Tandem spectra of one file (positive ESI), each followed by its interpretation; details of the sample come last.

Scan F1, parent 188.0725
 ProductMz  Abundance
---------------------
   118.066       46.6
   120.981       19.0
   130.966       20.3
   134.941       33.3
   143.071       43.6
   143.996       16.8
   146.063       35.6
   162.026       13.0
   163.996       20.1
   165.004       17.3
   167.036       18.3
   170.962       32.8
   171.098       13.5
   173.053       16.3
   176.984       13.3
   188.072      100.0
Ion formula C11H10NO2+; adduct and structure open. This scan alone may not settle the call. Much of the strong signal is not assigned to this ion. tR 1.2 min.

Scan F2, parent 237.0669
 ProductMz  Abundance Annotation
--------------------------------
   102.091        1.2
   115.008        2.4
   133.018        5.2
   145.014        1.1
   149.009        1.1
   151.026        3.6
   169.036        1.2
   173.046        3.0
   189.043        2.2
   191.059       13.9 C13H7N2+ (loss of CH2O2)
   192.072        1.3
   207.053        4.7 C13H7N2O+ (loss of CH2O)
   209.070       23.7 C13H9N2O+ (loss of CO)
   210.063        1.1
   210.097        1.1
   215.035        1.1
   219.054       36.6
   219.153        1.1
   220.056        4.9
   221.056        1.0
   227.085        1.4
   237.065      100.0 precursor
Likely formula C14H8N2O2 ([M+H]+, ion C14H9N2O2+). This scan alone may not settle the call. tR 0.8 min.
Ranked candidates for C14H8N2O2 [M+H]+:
0.22 O=c1[nH]c2cc3c4c(cccc4c2[nH]c1=O)C=C3
0.09 O=c1ccc2nc(O)cc3c4ccccc4n1c23
0.07 O=c1cccc(C#CC#Cc2cccc(=O)[nH]2)[nH]1
0.62 other

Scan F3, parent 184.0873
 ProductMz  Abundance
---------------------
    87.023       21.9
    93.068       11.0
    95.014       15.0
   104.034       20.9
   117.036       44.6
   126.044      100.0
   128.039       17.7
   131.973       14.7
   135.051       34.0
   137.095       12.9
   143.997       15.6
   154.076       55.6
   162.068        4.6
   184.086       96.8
Neutral losses: CH2O to 154.076. Formula: undetermined. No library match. tR 0.9 min.

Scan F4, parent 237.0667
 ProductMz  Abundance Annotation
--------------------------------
   115.011        5.6
   115.028        2.1
   120.074        2.6
   131.000        3.1
   133.084        1.6
   151.032        1.6
   152.031        1.6
   169.039        2.3
   171.035        3.6
   173.048        7.2
   189.043        3.6
   191.059       19.3 C13H7N2+ (loss of CH2O2)
   205.014        1.9
   207.054        7.5 C13H7N2O+ (loss of CH2O)
   209.070       20.9 C13H9N2O+ (loss of CO)
   219.054       55.4
   219.126        1.6
   220.059        6.9
   225.070        1.6
   227.078        3.1
   228.232        1.8
   237.064      100.0 precursor
Tentative composition C14H9N2O2+. This scan alone may not settle the call. tR 0.9 min.

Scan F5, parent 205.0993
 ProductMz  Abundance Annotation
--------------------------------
   114.044        3.5
   119.073        3.2
   125.012        4.4
   132.081        3.5
   146.059       11.2 C9H8NO+ (loss of C2H5NO)
   154.077        8.0
   159.088        5.3
   181.952        3.8
   182.969        2.8
   188.071      100.0 C11H10NO2+ (loss of NH3)
   189.071        5.8
   191.052        1.8
   194.091        1.8
   205.095       17.8 precursor
[M+H]+ of C11H12N2O2; best candidate, uncertain: Tryptophan, NC(Cc1c[nH]c2ccccc12)C(=O)O. This scan alone may not settle the call. tR 1.1 min.
Ranked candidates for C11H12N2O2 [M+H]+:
0.69 Tryptophan, NC(Cc1c[nH]c2ccccc12)C(=O)O
0.31 other

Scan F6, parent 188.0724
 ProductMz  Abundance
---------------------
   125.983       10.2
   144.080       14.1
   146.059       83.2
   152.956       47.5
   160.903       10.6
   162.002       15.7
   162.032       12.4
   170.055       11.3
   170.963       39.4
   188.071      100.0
Ion formula C11H10NO2+; adduct and structure open. This scan alone may not settle the call. tR 1.1 min.

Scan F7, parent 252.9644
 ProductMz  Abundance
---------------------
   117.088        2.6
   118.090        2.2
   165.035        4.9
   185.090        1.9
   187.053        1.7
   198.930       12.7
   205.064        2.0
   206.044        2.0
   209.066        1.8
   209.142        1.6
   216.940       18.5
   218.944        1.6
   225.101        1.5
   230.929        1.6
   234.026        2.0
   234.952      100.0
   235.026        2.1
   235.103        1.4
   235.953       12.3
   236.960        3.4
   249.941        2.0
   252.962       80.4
Reads as inorganic or metal-containing ion. tR 1.1 min.

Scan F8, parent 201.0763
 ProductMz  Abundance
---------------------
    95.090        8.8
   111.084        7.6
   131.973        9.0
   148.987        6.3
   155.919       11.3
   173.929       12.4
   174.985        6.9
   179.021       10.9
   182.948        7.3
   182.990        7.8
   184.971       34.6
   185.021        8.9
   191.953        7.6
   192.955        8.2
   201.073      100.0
Reads as inorganic or metal-containing ion. This scan alone may not settle the call. tR 1.2 min.

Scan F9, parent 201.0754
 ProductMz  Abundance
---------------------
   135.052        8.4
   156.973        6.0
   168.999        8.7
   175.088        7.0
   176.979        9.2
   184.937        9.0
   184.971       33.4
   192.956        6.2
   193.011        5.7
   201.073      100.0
Reads as inorganic or metal-containing ion. This scan alone may not settle the call. tR 1.2 min.

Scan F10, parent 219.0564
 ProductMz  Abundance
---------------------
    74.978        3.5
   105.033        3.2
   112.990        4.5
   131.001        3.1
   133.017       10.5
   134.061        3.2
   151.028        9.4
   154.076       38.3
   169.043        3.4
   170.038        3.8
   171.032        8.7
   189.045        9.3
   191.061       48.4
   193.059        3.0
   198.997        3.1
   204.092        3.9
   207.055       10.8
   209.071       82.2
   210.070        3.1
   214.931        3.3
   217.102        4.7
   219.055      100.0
Reads as metal adduct ion. tR 1.2 min.

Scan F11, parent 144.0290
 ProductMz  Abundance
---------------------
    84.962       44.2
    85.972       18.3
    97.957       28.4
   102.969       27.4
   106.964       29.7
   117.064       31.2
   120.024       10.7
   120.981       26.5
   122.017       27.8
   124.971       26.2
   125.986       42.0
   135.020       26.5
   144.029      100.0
Reads as inorganic or metal-containing ion. This scan alone may not settle the call. tR 1.1 min.

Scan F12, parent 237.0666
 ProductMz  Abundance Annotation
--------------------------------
   115.009        1.2
   133.018        3.2
   151.025        5.4
   154.060        2.3
   171.034        1.3
   171.057        1.2
   173.051        7.5
   175.017        1.2
   189.045        6.0
   191.060       36.3 C13H7N2+ (loss of CH2O2)
   192.059        1.4
   192.105        1.5
   207.056        6.2 C13H7N2O+ (loss of CH2O)
   209.070       28.0 C13H9N2O+ (loss of CO)
   210.066        2.0
   211.009        1.4
   212.107        1.4
   219.054       33.5
   219.099        1.2
   220.053        3.1
   228.086        1.7
   237.065      100.0 precursor
Ion formula C14H9N2O2+; adduct and structure open. This scan alone may not settle the call. tR 0.9 min.

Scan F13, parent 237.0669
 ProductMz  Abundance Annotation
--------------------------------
   115.007        2.5
   131.003        2.1
   133.019        2.3
   149.997        1.0
   151.030        5.3
   151.103        1.4
   165.044        1.5
   169.041        1.9
   171.034        2.3
   172.149        1.1
   173.049        5.7
   189.043        2.8
   191.060       11.5 C13H7N2+ (loss of CH2O2)
   191.101        1.2
   192.071        1.2
   207.055        2.7 C13H7N2O+ (loss of CH2O)
   209.070       16.8 C13H9N2O+ (loss of CO)
   210.072        2.8
   218.918        1.1
   219.053       58.0
   220.055        2.2
   237.066      100.0 precursor
Tentative composition C14H9N2O2+. This scan alone may not settle the call. tR 0.8 min.

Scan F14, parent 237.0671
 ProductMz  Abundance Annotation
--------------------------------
   105.038        2.3
   115.005        3.7
   133.019        2.5
   151.023        4.4
   155.072        2.3
   167.015        1.4
   171.039        3.3
   173.049        3.9
   177.119        1.7
   179.025        1.9
   189.041        2.3
   190.051        2.3
   191.060       21.8 C13H7N2+ (loss of CH2O2)
   192.061        1.2
   207.051       14.3
   209.072       27.4 C13H9N2O+ (loss of CO)
   219.054       62.0
   219.242        1.5
   220.056        9.1
   227.092        1.4
   229.162        1.1
   237.064      100.0 precursor
Likely formula C14H8N2O2 ([M+H]+, ion C14H9N2O2+). This scan alone may not settle the call. tR 0.9 min.
Ranked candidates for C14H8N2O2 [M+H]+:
0.22 O=c1[nH]c2cc3c4c(cccc4c2[nH]c1=O)C=C3
0.09 O=c1ccc2nc(O)cc3c4ccccc4n1c23
0.07 O=c1cccc(C#CC#Cc2cccc(=O)[nH]2)[nH]1
0.62 other

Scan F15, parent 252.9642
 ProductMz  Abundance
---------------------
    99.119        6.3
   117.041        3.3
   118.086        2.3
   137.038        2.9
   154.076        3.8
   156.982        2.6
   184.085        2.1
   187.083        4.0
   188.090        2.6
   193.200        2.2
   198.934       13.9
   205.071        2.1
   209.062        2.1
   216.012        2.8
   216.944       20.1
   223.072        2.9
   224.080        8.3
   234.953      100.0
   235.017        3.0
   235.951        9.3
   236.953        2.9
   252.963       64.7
Reads as inorganic or metal-containing ion. tR 1.1 min.

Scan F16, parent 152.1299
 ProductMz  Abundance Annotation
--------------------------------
    87.030        2.7
    96.035        8.0
   105.039        5.2
   112.994        2.6
   114.042        2.3
   115.006        5.4
   117.032        1.1
   117.090       51.9 C6H13O2+ (loss of H2O + NH3)
   117.153        2.3
   118.099        4.0
   125.054       15.2
   130.986        1.5
   131.003        2.4
   134.060        6.3
   134.988        1.9
   135.102      100.0 C6H15O3+ (loss of NH3)
   136.114        1.9
   152.126       13.4 precursor
Likely formula C6H14O3 ([M+NH4]+, ion C6H18NO3+). Class: Organooxygen compounds. tR 0.9 min.
Ranked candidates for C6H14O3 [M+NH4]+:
0.17 1,1'-oxydi-2-propanol, CC(O)COCC(C)O
0.12 poly(propylene glycol) macromolecule, CC(O)COC(C)CO
0.07 3-(3-hydroxypropoxy)propan-1-ol, OCCCOCCCO
0.64 other

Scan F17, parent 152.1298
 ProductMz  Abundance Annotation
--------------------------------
    87.029        3.9
    89.060        1.2
    96.034        2.8
   105.039       11.5
   115.004        1.9
   116.049        1.9
   117.091       40.5 C6H13O2+ (loss of H2O + NH3)
   118.094        3.1
   125.056        5.7
   127.127        1.7
   130.999        3.3
   132.039        1.4
   133.020        4.5
   134.060        6.6
   135.101      100.0 C6H15O3+ (loss of NH3)
   136.106        7.3
   140.039        1.1
   141.054        1.7
   142.005        2.0
   144.027        1.2
   145.069        1.7
   152.127       12.5 precursor
Likely formula C6H14O3 ([M+NH4]+, ion C6H18NO3+). This scan alone may not settle the call. tR 0.9 min.
Ranked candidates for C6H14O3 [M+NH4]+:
0.12 1,1'-oxydi-2-propanol, CC(O)COCC(C)O
0.09 poly(propylene glycol) macromolecule, CC(O)COC(C)CO
0.05 3-(3-hydroxypropoxy)propan-1-ol, OCCCOCCCO
0.74 other

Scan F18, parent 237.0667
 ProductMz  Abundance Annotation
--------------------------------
    87.041        1.5
    89.060        1.3
   121.083        1.3
   149.016        2.0
   151.031        2.5
   170.041        1.1
   171.034        1.6
   173.048        4.4
   174.046        1.1
   189.045        6.5
   191.060        7.3 C13H7N2+ (loss of CH2O2)
   191.087        1.1
   192.137        1.2
   199.934        1.0
   207.052        2.6
   208.030        1.1
   209.069       27.2 C13H9N2O+ (loss of CO)
   219.053       36.4
   219.269        1.2
   220.055        1.1
   227.080        1.3
   237.064      100.0 precursor
Likely formula C14H8N2O2 ([M+H]+, ion C14H9N2O2+). This scan alone may not settle the call. tR 0.9 min.
Ranked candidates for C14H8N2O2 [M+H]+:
0.22 O=c1[nH]c2cc3c4c(cccc4c2[nH]c1=O)C=C3
0.09 O=c1ccc2nc(O)cc3c4ccccc4n1c23
0.07 O=c1cccc(C#CC#Cc2cccc(=O)[nH]2)[nH]1
0.62 other

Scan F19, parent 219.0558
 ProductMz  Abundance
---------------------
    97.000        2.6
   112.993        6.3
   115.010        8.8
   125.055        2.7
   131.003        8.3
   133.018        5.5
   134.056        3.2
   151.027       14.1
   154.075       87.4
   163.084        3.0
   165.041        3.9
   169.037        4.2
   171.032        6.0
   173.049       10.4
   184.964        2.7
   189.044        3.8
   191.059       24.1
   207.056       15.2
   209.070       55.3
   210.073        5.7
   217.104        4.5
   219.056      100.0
Reads as calcium adduct ion (CaC7H15O5+). This scan alone may not settle the call. tR 1.2 min.

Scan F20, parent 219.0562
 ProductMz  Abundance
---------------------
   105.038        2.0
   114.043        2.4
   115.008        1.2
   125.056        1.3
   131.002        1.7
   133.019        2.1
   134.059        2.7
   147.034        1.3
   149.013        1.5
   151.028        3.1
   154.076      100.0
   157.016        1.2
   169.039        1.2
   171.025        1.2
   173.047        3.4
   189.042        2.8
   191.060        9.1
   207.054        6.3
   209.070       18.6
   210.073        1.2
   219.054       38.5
Reads as calcium adduct ion (CaC7H15O5+). This scan alone may not settle the call. tR 1.1 min.

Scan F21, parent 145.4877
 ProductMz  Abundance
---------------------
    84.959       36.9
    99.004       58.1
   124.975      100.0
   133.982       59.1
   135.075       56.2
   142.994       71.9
Reads as inorganic or metal-containing ion. This scan alone may not settle the call. tR 1.2 min.

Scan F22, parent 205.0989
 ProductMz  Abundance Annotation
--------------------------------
   136.054        3.5
   143.072        4.6
   144.085        7.7
   146.059       22.6 C9H8NO+ (loss of C2H5NO)
   147.023        2.2
   147.064       12.5
   159.093        8.8 C10H11N2+ tryptophan immonium
   161.107        3.1
   165.032        2.7
   170.045        2.9
   186.082        6.3
   187.059        3.5
   188.070      100.0 C11H10NO2+ (loss of NH3)
   188.110        4.3
   189.079       10.0
   190.081        3.8
   205.095       28.9 precursor
Likely Tryptophan, NC(Cc1c[nH]c2ccccc12)C(=O)O (C11H12N2O2, [M+H]+). Class: Indoles and derivatives. tR 1.1 min.
Ranked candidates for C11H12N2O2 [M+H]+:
0.81 Tryptophan, NC(Cc1c[nH]c2ccccc12)C(=O)O
0.19 other

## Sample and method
Organism: Homo sapiens
MS platform: maXis
This injection: material: facial skin swab; clinical group: healthy; method: C18 reverse phase, ESI positive, maXis; extract: ethanol-water 1:1
Data set: Shiseido skin samples
Repository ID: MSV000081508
